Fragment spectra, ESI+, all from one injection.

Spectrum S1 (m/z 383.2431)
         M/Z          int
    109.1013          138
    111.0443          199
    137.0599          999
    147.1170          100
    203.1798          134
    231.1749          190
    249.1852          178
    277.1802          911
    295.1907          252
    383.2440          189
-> Ion C21H35O6+, likely [M+H]+ of C21H34O6; structure open. RT 10.9 min.
Peak assignments: 109.1013 C8H13+ | 111.0443 C6H7O2+ | 137.0599 C8H9O2+ | 147.1170 C11H15+ | 203.1798 C15H23+ | 231.1749 C16H23O+ | 249.1852 C16H25O2+ | 277.1802 C17H25O3+ | 295.1907 C17H27O4+ loss of C4H8O2 | 383.2440 C21H35O6+ precursor

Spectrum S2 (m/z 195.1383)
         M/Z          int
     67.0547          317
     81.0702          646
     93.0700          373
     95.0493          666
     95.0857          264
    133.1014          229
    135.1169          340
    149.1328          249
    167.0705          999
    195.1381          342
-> Ion formula C12H19O2+; adduct and structure open. RT 11.3 min.
Peak assignments: 67.0547 C5H7+ | 81.0702 C6H9+ | 93.0700 C7H9+ | 95.0493 C6H7O+ | 95.0857 C7H11+ | 133.1014 C10H13+ loss of C2H6O2 | 135.1169 C10H15+ loss of C2H4O2 | 149.1328 C11H17+ loss of CH2O2 | 195.1381 C12H19O2+ precursor

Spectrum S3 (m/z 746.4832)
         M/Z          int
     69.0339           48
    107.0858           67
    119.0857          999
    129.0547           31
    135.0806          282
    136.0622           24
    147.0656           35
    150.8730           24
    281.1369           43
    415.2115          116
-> Fragments with one fitting formula: 135.0806 C9H11O+, 119.0857 C9H11+, 107.0858 C8H11+. RT 11.2 min.

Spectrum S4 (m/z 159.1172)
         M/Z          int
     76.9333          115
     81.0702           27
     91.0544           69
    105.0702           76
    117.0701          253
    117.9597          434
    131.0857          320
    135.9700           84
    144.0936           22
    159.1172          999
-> Ion formula C12H15+; adduct and structure open. RT 10.6 min.
Peak assignments: 81.0702 C6H9+ loss of C6H6 | 91.0544 C7H7+ loss of C5H8 | 105.0702 C8H9+ loss of C4H6 | 117.0701 C9H9+ loss of C3H6 | 131.0857 C10H11+ loss of C2H4 | 159.1172 C12H15+ precursor

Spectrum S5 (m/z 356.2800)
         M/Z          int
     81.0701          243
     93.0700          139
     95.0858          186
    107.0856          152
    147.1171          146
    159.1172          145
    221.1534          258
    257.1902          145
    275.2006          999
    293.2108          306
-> Ion C20H38NO4+, likely [M+NH4]+ of C20H34O4; structure open. RT 10.7 min.
Peak assignments: 81.0701 C6H9+ | 93.0700 C7H9+ | 95.0858 C7H11+ | 107.0856 C8H11+ | 147.1171 C11H15+ | 159.1172 C12H15+ | 257.1902 C18H25O+ loss of C2H13NO3 | 275.2006 C18H27O2+ loss of C2H11NO2 | 293.2108 C18H29O3+ loss of C2H9NO

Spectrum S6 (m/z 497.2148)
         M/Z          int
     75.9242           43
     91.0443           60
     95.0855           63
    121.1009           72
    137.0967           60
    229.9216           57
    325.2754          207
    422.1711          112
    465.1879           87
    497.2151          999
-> Best ion formula, uncertain: C26H34NaO8+. RT 10.9 min.
Peak assignments: 95.0855 C7H11+ | 121.1009 C9H13+ | 137.0967 C9H13O+ | 422.1711 C23H27NaO6+• | 465.1879 C25H30NaO7+ loss of CH4O | 497.2151 C26H34NaO8+ precursor

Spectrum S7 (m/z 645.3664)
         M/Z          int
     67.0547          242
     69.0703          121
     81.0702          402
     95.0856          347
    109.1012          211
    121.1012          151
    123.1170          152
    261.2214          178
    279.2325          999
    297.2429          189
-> Ranked ion formulas (unconfirmed): C36H53O10+, score 0.11. Fragments with one fitting formula: 123.1170 C9H15+, 121.1012 C9H13+, 109.1012 C8H13+, 95.0856 C7H11+, 81.0702 C6H9+, 69.0703 C5H9+, 67.0547 C5H7+. RT 11.2 min.

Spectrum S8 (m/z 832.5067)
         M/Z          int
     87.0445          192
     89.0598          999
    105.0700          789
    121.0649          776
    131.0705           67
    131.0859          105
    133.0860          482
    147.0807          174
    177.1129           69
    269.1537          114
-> Ion C42H74NO15+, likely [M+NH4]+ of C42H70O15; structure open. RT 11.1 min.
Peak assignments: 87.0445 C4H7O2+ | 89.0598 C4H9O2+ | 105.0700 C8H9+ | 121.0649 C8H9O+ | 131.0705 C6H11O3+ | 131.0859 C10H11+ | 133.0860 C6H13O3+ | 147.0807 C10H11O+ | 177.1129 C8H17O4+ | 269.1537 C18H21O2+

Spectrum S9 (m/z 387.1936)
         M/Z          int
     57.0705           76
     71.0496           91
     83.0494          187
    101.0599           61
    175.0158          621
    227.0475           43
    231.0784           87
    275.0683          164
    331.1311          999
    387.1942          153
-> Ranked ion formulas (unconfirmed): C19H32O6P+, score 0.51; C24H28NaO3+, score 0.10. If C19H32O6P+: main product ions: 331.1311 C15H24O6P+, 275.0683 C11H16O6P+, 231.0784 C10H16O4P+, 227.0475 C10H12O4P+, 175.0158 C6H8O4P+, 101.0599 C5H9O2+, 83.0494 C5H7O+, 71.0496 C4H7O+, 57.0705 C4H9+. Neutral losses: C4H8 to 331.1311. RT 11.0 min.

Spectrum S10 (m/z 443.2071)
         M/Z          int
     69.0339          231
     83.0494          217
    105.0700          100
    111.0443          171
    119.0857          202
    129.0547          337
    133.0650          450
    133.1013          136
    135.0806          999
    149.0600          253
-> Best ion formula, uncertain: C25H31O7+. RT 10.9 min.
Peak assignments: 69.0339 C4H5O+ | 83.0494 C5H7O+ | 105.0700 C8H9+ | 111.0443 C6H7O2+ | 119.0857 C9H11+ | 129.0547 C6H9O3+ | 133.0650 C9H9O+ | 133.1013 C10H13+ | 135.0806 C9H11O+ | 149.0600 C9H9O2+

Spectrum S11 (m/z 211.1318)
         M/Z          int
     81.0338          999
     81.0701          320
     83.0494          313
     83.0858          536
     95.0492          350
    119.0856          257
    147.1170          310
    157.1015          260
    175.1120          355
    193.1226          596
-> Neutral losses: CH2O2 + H2O to 147.1170. Fragments with one fitting formula: 147.1170 C11H15+, 119.0856 C9H11+, 95.0492 C6H7O+, 83.0858 C6H11+, 83.0494 C5H7O+, 81.0701 C6H9+, 81.0338 C5H5O+. RT 10.8 min.

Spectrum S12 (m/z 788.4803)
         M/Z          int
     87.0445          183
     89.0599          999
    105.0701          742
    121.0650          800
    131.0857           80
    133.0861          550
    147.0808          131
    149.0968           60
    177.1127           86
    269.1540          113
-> Ion C40H70NO14+, likely [M+NH4]+ of C40H66O14; structure open. RT 11.1 min.
Peak assignments: 87.0445 C4H7O2+ | 89.0599 C4H9O2+ | 105.0701 C8H9+ | 121.0650 C8H9O+ | 131.0857 C10H11+ | 133.0861 C6H13O3+ | 147.0808 C10H11O+ | 149.0968 C10H13O+ | 177.1127 C8H17O4+ | 269.1540 C18H21O2+

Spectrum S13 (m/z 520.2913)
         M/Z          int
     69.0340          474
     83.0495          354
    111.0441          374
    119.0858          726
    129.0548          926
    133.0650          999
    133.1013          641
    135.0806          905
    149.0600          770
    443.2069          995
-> Ion C28H42NO8+, likely [M+NH4]+ of C28H38O8; structure open. RT 10.9 min.
Peak assignments: 69.0340 C4H5O+ | 83.0495 C5H7O+ | 111.0441 C6H7O2+ | 119.0858 C9H11+ | 129.0548 C6H9O3+ | 133.0650 C9H9O+ | 133.1013 C10H13+ | 135.0806 C9H11O+ | 149.0600 C9H9O2+ | 443.2069 C25H31O7+ loss of C3H11NO

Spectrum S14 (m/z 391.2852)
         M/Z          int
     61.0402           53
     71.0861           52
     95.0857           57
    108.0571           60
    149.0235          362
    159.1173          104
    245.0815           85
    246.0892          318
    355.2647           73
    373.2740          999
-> Best ion formula, uncertain: C24H39O4+. RT 11.1 min.
Peak assignments: 71.0861 C5H11+ | 95.0857 C7H11+ | 149.0235 C8H5O3+ | 159.1173 C12H15+ | 355.2647 C24H35O2+ loss of 2 H2O | 373.2740 C24H37O3+ loss of H2O

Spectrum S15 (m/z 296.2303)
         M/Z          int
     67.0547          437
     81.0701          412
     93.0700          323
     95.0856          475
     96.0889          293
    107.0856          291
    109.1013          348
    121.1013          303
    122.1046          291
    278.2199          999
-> Ion formula C18H31O3+; adduct and structure open. The selected precursor is its M+1 isotope peak. RT 10.8 min.

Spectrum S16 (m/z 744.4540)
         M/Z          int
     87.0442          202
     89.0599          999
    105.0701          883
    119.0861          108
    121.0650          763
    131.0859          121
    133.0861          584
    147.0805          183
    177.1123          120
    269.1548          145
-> Ion C38H66NO13+, likely [M+NH4]+ of C38H62O13; structure open. RT 11.1 min.
Peak assignments: 87.0442 C4H7O2+ | 89.0599 C4H9O2+ | 105.0701 C8H9+ | 119.0861 C9H11+ | 121.0650 C8H9O+ | 131.0859 C10H11+ | 133.0861 C6H13O3+ | 147.0805 C10H11O+ | 177.1123 C8H17O4+ | 269.1548 C18H21O2+

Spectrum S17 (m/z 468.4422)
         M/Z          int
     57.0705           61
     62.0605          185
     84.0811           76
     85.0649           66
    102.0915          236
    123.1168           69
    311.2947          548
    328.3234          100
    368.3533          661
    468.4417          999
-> [M+H]+ of C29H57NO3; probably CCCCCCCCCCCCCCCCCC(=O)OCCN1C(C)(C)CC(O)CC1(C)C or a near isomer. Likely class: Fatty Acyls. RT 11.4 min.
Peak assignments: 57.0705 C4H9+ | 62.0605 C2H8NO+ | 84.0811 C5H10N+ | 85.0649 C5H9O+ | 102.0915 C5H12NO+ | 123.1168 C9H15+ | 311.2947 C20H39O2+ | 368.3533 C23H46NO2+ | 468.4417 C29H58NO3+ precursor
Candidates for C29H57NO3 [M+H]+, with the chance of each: CCCCCCCCCCCCCCCCCC(=O)OCCN1C(C)(C)CC(O)CC1(C)C 0.72 | other 0.28

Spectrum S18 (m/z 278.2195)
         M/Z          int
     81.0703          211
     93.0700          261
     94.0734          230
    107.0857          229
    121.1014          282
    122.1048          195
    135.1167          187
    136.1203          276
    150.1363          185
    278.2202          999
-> Ion formula C18H29O2+; adduct and structure open. The selected precursor is its M+1 isotope peak. RT 10.8 min.

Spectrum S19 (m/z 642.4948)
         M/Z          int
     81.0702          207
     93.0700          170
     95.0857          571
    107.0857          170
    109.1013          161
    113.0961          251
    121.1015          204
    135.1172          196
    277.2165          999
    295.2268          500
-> Best ion formula, uncertain: C36H68NO8+. This ion alone may not settle the call. RT 10.9 min.
Peak assignments: 81.0702 C6H9+ | 93.0700 C7H9+ | 95.0857 C7H11+ | 107.0857 C8H11+ | 109.1013 C8H13+ | 113.0961 C7H13O+ | 121.1015 C9H13+ | 135.1172 C10H15+ | 277.2165 C18H29O2+ | 295.2268 C18H31O3+

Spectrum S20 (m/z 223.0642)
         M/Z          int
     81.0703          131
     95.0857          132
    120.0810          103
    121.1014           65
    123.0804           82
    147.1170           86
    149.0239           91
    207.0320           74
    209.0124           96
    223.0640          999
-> Fragments with one fitting formula: 120.0810 C8H10N+, 95.0857 C7H11+, 81.0703 C6H9+. RT 11.4 min.

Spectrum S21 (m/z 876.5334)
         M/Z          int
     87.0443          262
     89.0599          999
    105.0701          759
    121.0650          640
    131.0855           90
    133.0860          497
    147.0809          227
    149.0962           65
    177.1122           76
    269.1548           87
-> Ion C44H78NO16+, likely [M+NH4]+ of C44H74O16; structure open. RT 11.1 min.
Peak assignments: 87.0443 C4H7O2+ | 89.0599 C4H9O2+ | 105.0701 C8H9+ | 121.0650 C8H9O+ | 131.0855 C10H11+ | 133.0860 C6H13O3+ | 147.0809 C10H11O+ | 149.0962 C10H13O+ | 177.1122 C8H17O4+ | 269.1548 C18H21O2+

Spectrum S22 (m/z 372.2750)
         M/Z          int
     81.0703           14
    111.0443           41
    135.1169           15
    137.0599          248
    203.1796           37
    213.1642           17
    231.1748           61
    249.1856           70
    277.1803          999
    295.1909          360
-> Best ion formula, uncertain: C20H38NO5+. RT 11.4 min.
Peak assignments: 111.0443 C6H7O2+ | 137.0599 C8H9O2+ | 277.1803 C17H25O3+ loss of C3H13NO2 | 295.1909 C17H27O4+ loss of C3H11NO

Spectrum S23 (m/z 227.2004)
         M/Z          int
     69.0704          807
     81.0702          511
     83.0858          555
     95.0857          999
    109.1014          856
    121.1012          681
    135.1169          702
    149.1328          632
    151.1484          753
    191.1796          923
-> Neutral losses: 2 H2O to 191.1796. Fragments with one fitting formula: 151.1484 C11H19+, 109.1014 C8H13+, 95.0857 C7H11+, 83.0858 C6H11+, 81.0702 C6H9+, 69.0704 C5H9+. RT 11.3 min.

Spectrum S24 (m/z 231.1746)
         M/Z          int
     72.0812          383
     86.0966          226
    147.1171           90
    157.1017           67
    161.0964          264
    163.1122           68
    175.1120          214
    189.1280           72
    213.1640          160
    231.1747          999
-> Neutral losses: H2O to 213.1640, C3H6 to 189.1280, C4H8 to 175.1120, C5H8 to 163.1122. Fragments with one fitting formula: 163.1122 C11H15O+, 157.1017 C12H13+, 147.1171 C11H15+. RT 11.4 min.

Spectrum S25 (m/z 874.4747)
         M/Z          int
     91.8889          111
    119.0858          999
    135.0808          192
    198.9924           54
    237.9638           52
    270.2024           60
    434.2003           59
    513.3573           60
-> Fragments with one fitting formula: 135.0808 C9H11O+, 119.0858 C9H11+. RT 11.2 min.

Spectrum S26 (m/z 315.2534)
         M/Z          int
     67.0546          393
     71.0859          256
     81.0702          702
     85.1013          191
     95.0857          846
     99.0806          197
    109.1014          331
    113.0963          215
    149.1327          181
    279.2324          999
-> Ion C18H35O4+, likely [M+H]+ of C18H34O4; structure open. RT 11.0 min.
Peak assignments: 67.0546 C5H7+ | 71.0859 C5H11+ | 81.0702 C6H9+ | 85.1013 C6H13+ | 95.0857 C7H11+ | 99.0806 C6H11O+ | 109.1014 C8H13+ | 113.0963 C7H13O+ | 149.1327 C11H17+ | 279.2324 C18H31O2+ loss of 2 H2O

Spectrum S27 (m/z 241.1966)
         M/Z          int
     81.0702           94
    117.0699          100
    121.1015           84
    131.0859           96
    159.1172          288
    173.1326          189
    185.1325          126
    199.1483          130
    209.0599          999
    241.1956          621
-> Best ion formula, uncertain: C18H25+. RT 10.8 min.

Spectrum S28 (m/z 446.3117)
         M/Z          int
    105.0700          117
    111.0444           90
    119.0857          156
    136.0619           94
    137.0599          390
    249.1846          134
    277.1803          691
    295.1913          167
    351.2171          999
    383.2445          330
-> Ranked ion formulas (unconfirmed): C23H44NO7+, score 0.34. Fragments with one fitting formula: 136.0619 C5H6N5+, 119.0857 C9H11+, 111.0444 C6H7O2+, 105.0700 C8H9+. RT 10.9 min.

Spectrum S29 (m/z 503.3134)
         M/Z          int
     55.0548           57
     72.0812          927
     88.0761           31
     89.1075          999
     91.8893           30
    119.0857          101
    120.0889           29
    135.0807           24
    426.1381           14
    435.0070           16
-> Ranked ion formulas (unconfirmed): C28H43N2O6+, score 0.10. Fragments with one fitting formula: 119.0857 C9H11+, 89.1075 C4H13N2+, 72.0812 C4H10N+, 55.0548 C4H7+. RT 11.1 min.

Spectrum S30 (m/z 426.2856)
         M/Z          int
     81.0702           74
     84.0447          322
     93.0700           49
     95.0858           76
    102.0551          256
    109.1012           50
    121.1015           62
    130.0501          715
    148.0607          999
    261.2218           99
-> Ion C23H40NO6+, likely [M+H]+ of C23H39NO6; structure open. Likely class: Carboxylic acids and derivatives. RT 10.9 min.
Peak assignments: 81.0702 C6H9+ | 84.0447 C4H6NO+ | 93.0700 C7H9+ | 95.0858 C7H11+ | 102.0551 C4H8NO2+ | 109.1012 C8H13+ | 121.1015 C9H13+ | 130.0501 C5H8NO3+ | 148.0607 C5H10NO4+ | 261.2218 C18H29O+

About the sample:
Sample origin: Bacteroides thetaiotaomicron
Instrument: Q Exactive
Run details: extract: C18 SPE, methanol-water (1:1); treatment: Lettuce extract; method: C18 reverse phase, positive mode, Q Exactive; medium: PSB; time: 0 h; strain: VPI-5482
Dataset: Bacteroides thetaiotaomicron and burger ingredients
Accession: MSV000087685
